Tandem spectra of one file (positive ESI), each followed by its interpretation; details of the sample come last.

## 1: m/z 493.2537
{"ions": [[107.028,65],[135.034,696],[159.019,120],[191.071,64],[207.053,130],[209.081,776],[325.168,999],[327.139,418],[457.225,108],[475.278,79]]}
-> Composition C30H37O6+; not identified further. This scan alone may not settle the call. Much of the strong signal is not assigned to this ion. Eluted at 11.2 min.

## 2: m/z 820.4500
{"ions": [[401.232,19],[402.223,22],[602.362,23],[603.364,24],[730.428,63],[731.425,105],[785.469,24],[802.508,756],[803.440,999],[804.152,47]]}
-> Best ion formula, uncertain: C40H68NO16+. The selected precursor is its M+2 isotope peak. Eluted at 11.4 min.

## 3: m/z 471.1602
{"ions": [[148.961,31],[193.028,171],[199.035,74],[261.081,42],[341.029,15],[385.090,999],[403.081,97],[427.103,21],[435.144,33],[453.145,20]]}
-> Best ion formula, uncertain: C25H27O9+. This ion alone may not settle the call. Eluted at 10.6 min.

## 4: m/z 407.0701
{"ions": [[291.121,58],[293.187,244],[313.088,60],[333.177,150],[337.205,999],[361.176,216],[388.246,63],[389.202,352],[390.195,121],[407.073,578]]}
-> Best ion formula, uncertain: C20H16NaO8+. This ion alone may not settle the call. Much of the strong signal is not assigned to this ion. Eluted at 10.3 min.

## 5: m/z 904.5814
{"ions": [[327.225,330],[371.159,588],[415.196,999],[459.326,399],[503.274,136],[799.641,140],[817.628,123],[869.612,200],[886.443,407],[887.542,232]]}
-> Best ion formula, uncertain: C47H87NO13P+. This scan alone may not settle the call. Eluted at 10.5 min.

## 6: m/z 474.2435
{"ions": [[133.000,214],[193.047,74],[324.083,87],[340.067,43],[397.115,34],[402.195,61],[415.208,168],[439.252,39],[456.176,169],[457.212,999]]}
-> Best ion formula, uncertain: C26H36NO7+. This scan alone may not settle the call. Eluted at 11.5 min.

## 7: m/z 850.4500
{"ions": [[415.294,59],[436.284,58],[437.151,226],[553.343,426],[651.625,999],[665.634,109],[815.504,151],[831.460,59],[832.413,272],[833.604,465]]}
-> Best ion formula, uncertain: C42H69NNaO15+. This scan alone may not settle the call. Much of the strong signal is not assigned to this ion. Eluted at 10.7 min.

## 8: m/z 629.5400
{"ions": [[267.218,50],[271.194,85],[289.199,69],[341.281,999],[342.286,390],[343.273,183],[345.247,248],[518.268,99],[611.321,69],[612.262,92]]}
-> Formula candidates: C36H73N2O6+, score 0.24. Eluted at 11.4 min.

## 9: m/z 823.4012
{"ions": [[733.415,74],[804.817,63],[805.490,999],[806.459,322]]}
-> Best ion formula, uncertain: C40H64NaO16+. This ion alone may not settle the call. Eluted at 11.4 min.

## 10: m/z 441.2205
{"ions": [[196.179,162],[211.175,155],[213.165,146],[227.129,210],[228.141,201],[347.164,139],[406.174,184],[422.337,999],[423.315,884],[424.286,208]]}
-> Best ion formula, uncertain: C24H34NaO6+. This scan alone may not settle the call. Eluted at 9.6 min.

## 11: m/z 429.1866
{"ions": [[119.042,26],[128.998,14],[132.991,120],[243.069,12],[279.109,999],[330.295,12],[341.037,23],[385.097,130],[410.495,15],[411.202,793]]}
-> Best ion formula, uncertain: C24H29O7+. This scan alone may not settle the call. Much of the strong signal is not assigned to this ion. Eluted at 9.7 min.

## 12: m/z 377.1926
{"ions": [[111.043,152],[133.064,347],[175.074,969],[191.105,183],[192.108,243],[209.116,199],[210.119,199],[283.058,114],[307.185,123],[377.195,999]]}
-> Best ion formula, uncertain: C21H29O6+. Estimated probability 0.80. Eluted at 9.7 min.
Annotated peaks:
111.043: C6H7O2+
133.064: C9H9O+
175.074: C11H11O2+
191.105: C12H15O2+
209.116: C12H17O3+
377.195: C21H29O6+ precursor

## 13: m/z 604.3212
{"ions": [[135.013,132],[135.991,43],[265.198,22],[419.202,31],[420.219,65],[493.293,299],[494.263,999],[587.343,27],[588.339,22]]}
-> Composition C36H46NO7+; not identified further. Likely class: Benzene and substituted derivatives. This scan alone may not settle the call. Estimated probability 0.96. Eluted at 11.2 min.
Annotated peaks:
493.293: C34H39NO2+•
494.263: C30H38O6+•

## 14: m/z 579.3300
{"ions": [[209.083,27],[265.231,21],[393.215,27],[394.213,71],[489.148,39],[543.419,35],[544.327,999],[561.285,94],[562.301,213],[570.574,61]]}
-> Formula candidates: C29H53N2NaO4PS+, score 0.98. If right, neutral C29H53N2O4PS, [M+Na]+. Eluted at 11.1 min.

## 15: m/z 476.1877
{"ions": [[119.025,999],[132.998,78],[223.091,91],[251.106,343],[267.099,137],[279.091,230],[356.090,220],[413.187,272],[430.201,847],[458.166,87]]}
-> Best ion formula, uncertain: C24H30NO9+. This scan alone may not settle the call. Eluted at 10.3 min.

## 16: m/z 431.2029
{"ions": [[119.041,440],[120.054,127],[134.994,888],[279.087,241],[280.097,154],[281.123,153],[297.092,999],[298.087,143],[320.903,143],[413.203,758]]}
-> Composition C24H31O7+; not identified further. This scan alone may not settle the call. Much of the strong signal is not assigned to this ion. Eluted at 10.3 min.

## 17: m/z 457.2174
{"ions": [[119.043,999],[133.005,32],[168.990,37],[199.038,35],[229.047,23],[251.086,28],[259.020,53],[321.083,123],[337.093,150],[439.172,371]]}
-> Best ion formula, uncertain: C26H33O7+. This ion alone may not settle the call. Much of the strong signal is not assigned to this ion. Eluted at 11.4 min.

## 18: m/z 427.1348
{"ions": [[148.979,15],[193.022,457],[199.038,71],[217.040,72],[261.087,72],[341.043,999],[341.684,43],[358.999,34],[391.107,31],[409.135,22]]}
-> Best ion formula, uncertain: C23H23O8+. This scan alone may not settle the call. Much of the strong signal is not assigned to this ion. Eluted at 11.1 min.

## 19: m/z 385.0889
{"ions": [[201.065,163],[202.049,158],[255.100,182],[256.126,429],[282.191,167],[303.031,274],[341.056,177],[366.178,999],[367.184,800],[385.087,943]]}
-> Best ion formula, uncertain: C20H17O8+. This scan alone may not settle the call. Much of the strong signal is not assigned to this ion. Eluted at 9.6 min.

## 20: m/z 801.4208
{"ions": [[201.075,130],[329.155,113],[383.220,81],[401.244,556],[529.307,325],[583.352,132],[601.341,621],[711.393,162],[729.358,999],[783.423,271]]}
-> Best ion formula, uncertain: C40H65O16+. This scan alone may not settle the call. Eluted at 11.4 min.

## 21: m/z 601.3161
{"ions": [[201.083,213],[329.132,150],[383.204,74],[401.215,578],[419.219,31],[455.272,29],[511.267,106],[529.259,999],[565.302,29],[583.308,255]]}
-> Likely (AA-BD)3 cyclic, O=C1CCCCC(=O)OCCCCOC(=O)CCCCC(=O)OCCCCOC(=O)CCCCC(=O)OCCCCO1 (C30H48O12, [M+H]+). Likely class: Carboxylic acids and derivatives. This scan alone may not settle the call. Estimated probability 0.75. Eluted at 10.6 min.
Candidates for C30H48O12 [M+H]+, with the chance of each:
(AA-BD)3 cyclic, O=C1CCCCC(=O)OCCCCOC(=O)CCCCC(=O)OCCCCOC(=O)CCCCC(=O)OCCCCO1, p=75%
other, p=25%
Annotated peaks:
383.204: C20H31O7+
529.259: C26H41O11+ loss of C4H8O
583.308: C30H47O11+ loss of H2O

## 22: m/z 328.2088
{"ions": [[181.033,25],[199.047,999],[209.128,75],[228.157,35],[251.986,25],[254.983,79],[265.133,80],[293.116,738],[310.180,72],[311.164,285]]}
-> Composition C17H30NO5+; not identified further. This scan alone may not settle the call. Much of the strong signal is not assigned to this ion. Eluted at 10.1 min.

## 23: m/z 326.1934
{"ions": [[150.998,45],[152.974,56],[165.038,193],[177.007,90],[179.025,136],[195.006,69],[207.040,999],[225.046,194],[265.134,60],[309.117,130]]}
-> Composition C17H28NO5+; not identified further. This scan alone may not settle the call. Much of the strong signal is not assigned to this ion. Eluted at 10.3 min.

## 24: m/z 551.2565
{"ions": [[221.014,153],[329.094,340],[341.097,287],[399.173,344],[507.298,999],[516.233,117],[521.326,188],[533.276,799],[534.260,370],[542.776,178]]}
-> Best ion formula, uncertain: C30H40NaO8+. Eluted at 11.3 min.

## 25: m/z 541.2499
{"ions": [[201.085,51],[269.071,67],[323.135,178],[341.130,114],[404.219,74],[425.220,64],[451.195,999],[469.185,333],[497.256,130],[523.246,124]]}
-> Best ion formula, uncertain: C29H37N2O8+. This ion alone may not settle the call. Estimated probability 0.79. Eluted at 9.9 min.
Annotated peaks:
201.085: C8H13N2O4+
323.135: C16H21NO6+•
404.219: C26H30NO3+
425.220: C28H29N2O2+
451.195: C26H29NO6+•
469.185: C29H27NO5+•

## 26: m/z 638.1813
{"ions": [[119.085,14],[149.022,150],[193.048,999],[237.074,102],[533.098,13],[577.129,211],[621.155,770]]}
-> C32H32NO13+; most likely C32H28O13 as [M+NH4]+. No structure assigned. Estimated probability 0.73. Eluted at 10.3 min.
Candidates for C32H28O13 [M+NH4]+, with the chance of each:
O=C1OCCOCCOC(=O)c2ccc(cc2)C(=O)OCCOC(=O)c2ccc(cc2)C(=O)OCCOC(=O)c2ccc1cc2, p=49%
other, p=51%
Annotated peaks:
149.022: C8H5O3+
193.048: C10H9O4+
237.074: C12H13O5+
577.129: C30H25O12+ loss of C2H7NO
621.155: C32H29O13+ loss of NH3

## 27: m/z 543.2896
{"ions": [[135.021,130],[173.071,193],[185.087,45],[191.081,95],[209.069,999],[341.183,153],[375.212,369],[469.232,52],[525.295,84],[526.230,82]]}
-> Best ion formula, uncertain: C31H43O8+. This scan alone may not settle the call. Much of the strong signal is not assigned to this ion. Eluted at 11.0 min.

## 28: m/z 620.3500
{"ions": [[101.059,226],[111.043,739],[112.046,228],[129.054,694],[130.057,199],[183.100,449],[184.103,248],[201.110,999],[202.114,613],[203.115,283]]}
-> [M+NH4]+ of C30H48O12; best candidate, uncertain: (AA-BD)3 cyclic, O=C1CCCCC(=O)OCCCCOC(=O)CCCCC(=O)OCCCCOC(=O)CCCCC(=O)OCCCCO1. The selected precursor is its M+2 isotope peak. Estimated probability 0.69. Eluted at 10.6 min.

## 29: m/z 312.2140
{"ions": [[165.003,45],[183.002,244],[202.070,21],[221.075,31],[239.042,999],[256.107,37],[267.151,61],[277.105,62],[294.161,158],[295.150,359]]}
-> Composition C17H30NO4+; not identified further. This scan alone may not settle the call. Much of the strong signal is not assigned to this ion. Eluted at 11.4 min.

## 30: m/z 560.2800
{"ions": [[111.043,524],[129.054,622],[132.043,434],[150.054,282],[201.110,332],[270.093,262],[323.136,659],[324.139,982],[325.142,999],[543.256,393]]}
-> By mass alone: 129.054 C6H9O3+, 111.043 C6H7O2+. Eluted at 9.9 min.

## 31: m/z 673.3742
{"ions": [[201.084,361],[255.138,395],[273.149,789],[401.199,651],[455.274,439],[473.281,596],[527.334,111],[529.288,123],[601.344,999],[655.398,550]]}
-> Best ion formula, uncertain: C34H57O13+. This scan alone may not settle the call. Eluted at 9.8 min.

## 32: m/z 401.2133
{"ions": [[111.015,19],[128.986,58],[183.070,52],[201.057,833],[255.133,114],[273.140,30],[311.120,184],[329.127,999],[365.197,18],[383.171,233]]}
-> Composition C20H33O8+; not identified further. This scan alone may not settle the call. Much of the strong signal is not assigned to this ion. Eluted at 10.6 min.

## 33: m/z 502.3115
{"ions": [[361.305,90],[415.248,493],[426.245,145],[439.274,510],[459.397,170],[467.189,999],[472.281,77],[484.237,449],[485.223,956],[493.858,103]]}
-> Composition C29H44NO6+; not identified further. This scan alone may not settle the call. Much of the strong signal is not assigned to this ion. Eluted at 10.0 min.

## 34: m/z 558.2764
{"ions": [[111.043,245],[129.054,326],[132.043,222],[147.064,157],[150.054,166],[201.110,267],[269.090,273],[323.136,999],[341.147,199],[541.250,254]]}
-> C29H40N3O8+; most likely C29H36N2O8 as [M+NH4]+. No structure assigned. Estimated probability 0.80. Eluted at 9.9 min.
Annotated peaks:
111.043: C6H7O2+
129.054: C6H9O3+
132.043: C8H6NO+
147.064: C6H11O4+
150.054: C8H8NO2+
201.110: C10H17O4+
269.090: C15H13N2O3+
323.136: C19H19N2O3+
341.147: C19H21N2O4+
541.250: C29H37N2O8+ loss of NH3

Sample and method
Organism: Homo sapiens
Mass spectrometer: LTQ Orbitrap Velos
Preparation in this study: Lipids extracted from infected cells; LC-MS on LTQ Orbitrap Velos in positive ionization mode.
Sample metadata: time: 24 h post-infection; dose: MOI 5; treatment: icSARS-CoV delta ORF6 mutant infection; strain: 2B4; material: cells; method: lipidomics, positive ionization, LTQ Orbitrap Velos
Project: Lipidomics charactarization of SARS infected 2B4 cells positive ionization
